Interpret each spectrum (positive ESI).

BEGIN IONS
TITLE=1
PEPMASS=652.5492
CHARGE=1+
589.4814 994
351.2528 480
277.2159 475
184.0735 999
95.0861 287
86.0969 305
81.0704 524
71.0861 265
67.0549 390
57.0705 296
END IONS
Small ions: 95.0861 C7H11+, 86.0969 C5H12N+, 81.0704 C6H9+, 71.0861 C5H11+, 67.0549 C5H7+, 57.0705 C4H9+. Formula: undetermined. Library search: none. It comes off at 227 s.

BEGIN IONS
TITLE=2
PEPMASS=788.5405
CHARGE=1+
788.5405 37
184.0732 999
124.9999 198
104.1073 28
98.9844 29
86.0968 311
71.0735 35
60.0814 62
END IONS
Likely the lipid PS 36:2 (C42H78NO10P, [M+H]+). (p = 0.84). It comes off at 199 s.
Peaks:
60.0814 = C3H10N+
86.0968 = C5H12N+
124.9999 = C2H6O4P+
184.0732 = C5H15NO4P+
788.5405 = C42H79NO10P+ precursor

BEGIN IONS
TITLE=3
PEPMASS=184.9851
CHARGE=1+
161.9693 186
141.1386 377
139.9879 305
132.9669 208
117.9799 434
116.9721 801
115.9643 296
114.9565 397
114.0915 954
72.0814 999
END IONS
Likely inorganic or metal-containing ion. This scan alone may not settle the call. (p = 0.78). It comes off at 236 s.

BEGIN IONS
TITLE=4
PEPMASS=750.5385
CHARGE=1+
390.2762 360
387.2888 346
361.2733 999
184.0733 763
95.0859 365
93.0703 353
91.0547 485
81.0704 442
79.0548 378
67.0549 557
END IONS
Tentative composition C41H78NNaO7P+. Another ion of the same compound would help confirm this. (p = 0.80). It comes off at 216 s.
Peaks:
67.0549 = C5H7+
79.0548 = C6H7+
81.0704 = C6H9+
91.0547 = C7H7+
93.0703 = C7H9+
95.0859 = C7H11+

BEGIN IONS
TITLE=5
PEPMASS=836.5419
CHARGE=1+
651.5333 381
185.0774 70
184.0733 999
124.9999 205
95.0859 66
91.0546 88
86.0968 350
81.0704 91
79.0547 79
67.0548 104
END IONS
C46H79NO10P+; most likely C46H78NO10P as [M+H]+. No structure assigned. Likely class: Glycerophospholipids. This scan alone may not settle the call. (p = 0.87). It comes off at 238 s.
Peaks:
67.0548 = C5H7+
79.0547 = C6H7+
81.0704 = C6H9+
86.0968 = C5H12N+
91.0546 = C7H7+
95.0859 = C7H11+
124.9999 = C2H6O4P+
184.0733 = C5H15NO4P+

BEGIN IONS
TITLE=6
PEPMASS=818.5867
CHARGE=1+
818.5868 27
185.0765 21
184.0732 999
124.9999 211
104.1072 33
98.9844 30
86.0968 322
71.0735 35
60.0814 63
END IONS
Tentatively the lipid PC 36:2;O2 (C44H84NO10P, [M+H]+). (p = 0.68). It comes off at 206 s.
Peaks:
60.0814 = C3H10N+
86.0968 = C5H12N+
124.9999 = C2H6O4P+
184.0732 = C5H15NO4P+
818.5868 = C44H85NO10P+ precursor

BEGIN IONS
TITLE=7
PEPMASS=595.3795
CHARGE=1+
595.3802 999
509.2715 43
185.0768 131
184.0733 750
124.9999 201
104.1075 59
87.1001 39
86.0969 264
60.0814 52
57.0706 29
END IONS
Small ions: 104.1075 C5H14NO+, 86.0969 C5H12N+, 60.0814 C3H10N+. Formula: undetermined. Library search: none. It comes off at 202 s.

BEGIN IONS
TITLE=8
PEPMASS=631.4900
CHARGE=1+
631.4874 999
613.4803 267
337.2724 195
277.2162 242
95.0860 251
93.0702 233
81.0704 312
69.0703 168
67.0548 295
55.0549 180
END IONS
Mass differences fit H2O to 613.4803. Small ions: 95.0860 C7H11+, 93.0702 C7H9+, 81.0704 C6H9+, 69.0703 C5H9+, 67.0548 C5H7+, 55.0549 C4H7+. Candidate ion formulas, none certain: C34H67N2O8+, score 0.38; C37H68NaO6+, score 0.21. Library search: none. It comes off at 226 s.

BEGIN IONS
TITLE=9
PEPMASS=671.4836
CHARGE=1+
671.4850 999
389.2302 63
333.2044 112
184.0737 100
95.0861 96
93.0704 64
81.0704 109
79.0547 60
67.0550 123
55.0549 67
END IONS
Small ions: 95.0861 C7H11+, 93.0704 C7H9+, 81.0704 C6H9+, 79.0547 C6H7+, 67.0550 C5H7+, 55.0549 C4H7+. Formula: undetermined. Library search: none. It comes off at 227 s.

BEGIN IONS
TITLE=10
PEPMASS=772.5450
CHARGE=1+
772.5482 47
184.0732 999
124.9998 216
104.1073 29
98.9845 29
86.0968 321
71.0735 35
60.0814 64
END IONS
Likely the lipid PC 34:3;O (C42H78NO9P, [M+H]+). (p = 0.87). It comes off at 205 s.
Peaks:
60.0814 = C3H10N+
86.0968 = C5H12N+
124.9998 = C2H6O4P+
184.0732 = C5H15NO4P+
772.5482 = C42H79NO9P+ precursor

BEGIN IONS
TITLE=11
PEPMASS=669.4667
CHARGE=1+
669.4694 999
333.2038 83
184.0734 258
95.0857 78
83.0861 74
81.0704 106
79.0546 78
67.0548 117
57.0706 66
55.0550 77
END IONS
Small ions: 95.0857 C7H11+, 83.0861 C6H11+, 81.0704 C6H9+, 79.0546 C6H7+, 67.0548 C5H7+, 57.0706 C4H9+, 55.0550 C4H7+. Formula: undetermined. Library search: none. It comes off at 215 s.

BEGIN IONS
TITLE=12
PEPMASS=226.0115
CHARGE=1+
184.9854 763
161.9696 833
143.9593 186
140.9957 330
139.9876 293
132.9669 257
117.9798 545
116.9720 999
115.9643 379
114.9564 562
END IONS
Likely inorganic or metal-containing ion. (p = 0.80). It comes off at 243 s.

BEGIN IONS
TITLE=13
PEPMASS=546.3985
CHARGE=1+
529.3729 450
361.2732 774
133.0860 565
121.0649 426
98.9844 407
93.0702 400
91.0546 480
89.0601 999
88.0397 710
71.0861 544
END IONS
Tentative composition C29H56NO8+. Likely class: Phenol ethers. (p = 0.89). It comes off at 204 s.
Peaks:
71.0861 = C5H11+
91.0546 = C7H7+
93.0702 = C7H9+
121.0649 = C8H9O+
529.3729 = C29H53O8+ (loss of NH3)

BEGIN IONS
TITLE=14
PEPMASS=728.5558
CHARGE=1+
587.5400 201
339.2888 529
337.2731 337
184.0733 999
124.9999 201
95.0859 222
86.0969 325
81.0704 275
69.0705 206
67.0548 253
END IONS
Tentative composition C41H79NO7P+. (p = 0.84). It comes off at 214 s.
Peaks:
67.0548 = C5H7+
69.0705 = C5H9+
81.0704 = C6H9+
86.0969 = C5H12N+
95.0859 = C7H11+
124.9999 = C2H6O4P+
184.0733 = C5H15NO4P+
337.2731 = C21H37O3+
339.2888 = C21H39O3+
587.5400 = C39H71O3+

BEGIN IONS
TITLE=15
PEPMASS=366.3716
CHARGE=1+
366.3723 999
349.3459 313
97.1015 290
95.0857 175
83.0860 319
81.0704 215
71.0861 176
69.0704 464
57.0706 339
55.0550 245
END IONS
C24H48NO+; most likely C24H47NO as [M+H]+. No structure assigned. Likely class: Fatty Acyls. (p = 0.94). It comes off at 219 s.
Peaks:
55.0550 = C4H7+
57.0706 = C4H9+
69.0704 = C5H9+
71.0861 = C5H11+
81.0704 = C6H9+
83.0860 = C6H11+
95.0857 = C7H11+
97.1015 = C7H13+
349.3459 = C24H45O+ (loss of NH3)
366.3723 = C24H48NO+ precursor

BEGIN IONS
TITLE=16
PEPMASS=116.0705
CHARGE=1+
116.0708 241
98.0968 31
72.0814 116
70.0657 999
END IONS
Likely Proline, O=C(O)C1CCCN1 (C5H9NO2, [M+H]+). Likely class: Carboxylic acids and derivatives. (p = 0.80). It comes off at 242 s.
Peaks:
70.0657 = C4H8N+ pyrrolinium (proline/pyrrolidine immonium)
72.0814 = C4H10N+ (loss of CO2)
116.0708 = C5H10NO2+ precursor
Ranked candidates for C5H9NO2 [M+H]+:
Proline, O=C(O)C1CCCN1: 0.80
not listed: 0.20

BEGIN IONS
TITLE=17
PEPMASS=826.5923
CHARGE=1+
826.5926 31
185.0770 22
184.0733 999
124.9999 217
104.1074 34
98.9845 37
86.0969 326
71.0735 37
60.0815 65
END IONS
C46H85NO9P+; most likely C46H84NO9P as [M+H]+. No structure assigned. Likely class: Glycerophospholipids. (p = 0.87). It comes off at 227 s.
Peaks:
60.0815 = C3H10N+
86.0969 = C5H12N+
124.9999 = C2H6O4P+
184.0733 = C5H15NO4P+
826.5926 = C46H85NO9P+ precursor

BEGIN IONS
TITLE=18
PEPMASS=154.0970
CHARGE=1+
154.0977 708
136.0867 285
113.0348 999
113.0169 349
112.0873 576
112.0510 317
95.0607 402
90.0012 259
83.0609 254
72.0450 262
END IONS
C7H12N3O+; most likely C7H11N3O as [M+H]+. No structure assigned. (p = 0.86). It comes off at 235 s.
Peaks:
72.0450 = C3H6NO+ (loss of C4H6N2)
83.0609 = C4H7N2+ (loss of C3H5NO)
95.0607 = C5H7N2+ (loss of C2H5NO)
112.0510 = C4H6N3O+ (loss of C3H6)
112.0873 = C5H10N3+ (loss of C2H2O)
136.0867 = C7H10N3+ (loss of H2O)
154.0977 = C7H12N3O+ precursor
Ranked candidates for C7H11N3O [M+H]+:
N-Acetylhistamine, CC(=O)NCCc1c[nH]cn1: 0.43
not listed: 0.57

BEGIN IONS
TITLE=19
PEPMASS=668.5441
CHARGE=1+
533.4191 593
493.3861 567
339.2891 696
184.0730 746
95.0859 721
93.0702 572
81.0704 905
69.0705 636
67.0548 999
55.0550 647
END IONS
Small ions: 95.0859 C7H11+, 93.0702 C7H9+, 81.0704 C6H9+, 69.0705 C5H9+, 67.0548 C5H7+, 55.0550 C4H7+. Formula: undetermined. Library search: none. It comes off at 219 s.

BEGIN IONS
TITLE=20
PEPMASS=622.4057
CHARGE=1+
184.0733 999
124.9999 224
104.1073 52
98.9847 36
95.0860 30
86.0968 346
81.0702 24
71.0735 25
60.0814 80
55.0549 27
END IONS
Likely the lipid PC 23:1;O (C31H60NO9P, [M+H]+). (p = 0.80). It comes off at 215 s.
Peaks:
60.0814 = C3H10N+
86.0968 = C5H12N+
104.1073 = C5H14NO+
124.9999 = C2H6O4P+
184.0733 = C5H15NO4P+

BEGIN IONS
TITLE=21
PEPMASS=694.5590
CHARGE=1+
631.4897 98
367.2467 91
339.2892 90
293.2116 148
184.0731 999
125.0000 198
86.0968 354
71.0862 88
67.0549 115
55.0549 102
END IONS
Small ions: 86.0968 C5H12N+, 71.0862 C5H11+, 67.0549 C5H7+, 55.0549 C4H7+. Formula: undetermined. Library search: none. It comes off at 222 s.

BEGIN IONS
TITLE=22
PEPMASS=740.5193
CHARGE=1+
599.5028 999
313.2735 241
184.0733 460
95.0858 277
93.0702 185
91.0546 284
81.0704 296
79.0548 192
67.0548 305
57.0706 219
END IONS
The ion is C41H75NO8P+. Likely class: Glycerophospholipids. This scan alone may not settle the call. (p = 0.96). It comes off at 212 s.
Peaks:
57.0706 = C4H9+
67.0548 = C5H7+
79.0548 = C6H7+
81.0704 = C6H9+
91.0546 = C7H7+
93.0702 = C7H9+
95.0858 = C7H11+
184.0733 = C5H15NO4P+
313.2735 = C19H37O3+
599.5028 = C39H67O4+

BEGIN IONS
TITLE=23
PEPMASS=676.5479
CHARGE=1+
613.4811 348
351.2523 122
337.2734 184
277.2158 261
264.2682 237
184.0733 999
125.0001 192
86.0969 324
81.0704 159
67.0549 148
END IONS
Small ions: 86.0969 C5H12N+, 81.0704 C6H9+, 67.0549 C5H7+. Formula: undetermined. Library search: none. It comes off at 224 s.

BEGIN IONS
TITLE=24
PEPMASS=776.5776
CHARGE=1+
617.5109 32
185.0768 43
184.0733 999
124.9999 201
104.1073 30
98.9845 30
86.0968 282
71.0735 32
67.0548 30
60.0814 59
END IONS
C42H83NO9P+; most likely C42H82NO9P as [M+H]+. No structure assigned. Likely class: Glycerophospholipids. (p = 0.84). It comes off at 200 s.
Peaks:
60.0814 = C3H10N+
86.0968 = C5H12N+
124.9999 = C2H6O4P+
184.0733 = C5H15NO4P+

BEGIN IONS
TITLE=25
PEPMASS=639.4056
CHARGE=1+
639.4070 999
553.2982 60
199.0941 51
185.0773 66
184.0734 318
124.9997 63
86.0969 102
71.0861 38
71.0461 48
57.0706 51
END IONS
Small ions: 86.0969 C5H12N+, 71.0861 C5H11+, 57.0706 C4H9+. Formula: undetermined. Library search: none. It comes off at 202 s.

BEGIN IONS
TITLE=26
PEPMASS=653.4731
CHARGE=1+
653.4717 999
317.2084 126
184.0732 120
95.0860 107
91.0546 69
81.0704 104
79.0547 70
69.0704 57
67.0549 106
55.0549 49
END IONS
Small ions: 95.0860 C7H11+, 91.0546 C7H7+, 81.0704 C6H9+, 79.0547 C6H7+, 69.0704 C5H9+, 67.0549 C5H7+, 55.0549 C4H7+. Formula: undetermined. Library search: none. It comes off at 224 s.

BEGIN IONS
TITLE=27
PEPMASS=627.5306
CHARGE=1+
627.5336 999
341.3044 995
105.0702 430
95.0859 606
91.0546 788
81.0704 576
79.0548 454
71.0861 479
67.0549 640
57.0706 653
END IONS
Tentative composition C41H71O4+. (p = 0.51). It comes off at 239 s.
Peaks:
57.0706 = C4H9+
67.0549 = C5H7+
71.0861 = C5H11+
79.0548 = C6H7+
81.0704 = C6H9+
91.0546 = C7H7+
95.0859 = C7H11+
105.0702 = C8H9+
341.3044 = C21H41O3+
627.5336 = C41H71O4+ precursor

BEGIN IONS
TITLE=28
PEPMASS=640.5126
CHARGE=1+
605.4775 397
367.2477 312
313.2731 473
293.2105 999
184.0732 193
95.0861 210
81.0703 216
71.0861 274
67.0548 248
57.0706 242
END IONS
Tentative composition C37H70NO7+. It comes off at 221 s.
Peaks:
57.0706 = C4H9+
67.0548 = C5H7+
71.0861 = C5H11+
81.0703 = C6H9+
95.0861 = C7H11+
184.0732 = C9H12O4+•
293.2105 = C18H29O3+
313.2731 = C19H37O3+
367.2477 = C21H35O5+
605.4775 = C37H65O6+ (loss of H2O + NH3)

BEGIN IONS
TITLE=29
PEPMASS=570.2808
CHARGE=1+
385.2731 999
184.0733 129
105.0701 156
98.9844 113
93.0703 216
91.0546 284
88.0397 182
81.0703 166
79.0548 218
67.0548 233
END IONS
The ion is C28H45NO9P+. Likely class: Glycerophospholipids. (p = 1.00). It comes off at 201 s.
Peaks:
67.0548 = C5H7+
79.0548 = C6H7+
81.0703 = C6H9+
88.0397 = C3H6NO2+
91.0546 = C7H7+
93.0703 = C7H9+
98.9844 = H4O4P+
105.0701 = C8H9+
184.0733 = C5H15NO4P+

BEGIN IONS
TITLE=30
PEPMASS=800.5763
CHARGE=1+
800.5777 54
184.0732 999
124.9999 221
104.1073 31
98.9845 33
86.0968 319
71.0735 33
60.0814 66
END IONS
Tentative composition C44H83NO9P+. Likely class: Glycerophospholipids. (p = 0.88). It comes off at 223 s.
Peaks:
60.0814 = C3H10N+
86.0968 = C5H12N+
124.9999 = C2H6O4P+
184.0732 = C5H15NO4P+
800.5777 = C44H83NO9P+ precursor

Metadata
Sample origin: Golden Syrian hamster
Acquired on: Q Exactive Plus
Preparation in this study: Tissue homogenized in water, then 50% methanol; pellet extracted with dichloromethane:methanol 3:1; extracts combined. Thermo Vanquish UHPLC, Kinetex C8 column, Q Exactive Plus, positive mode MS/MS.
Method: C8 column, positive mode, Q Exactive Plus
Health: uninfected
Treatment: no antibiotics
Material: spleen
Title: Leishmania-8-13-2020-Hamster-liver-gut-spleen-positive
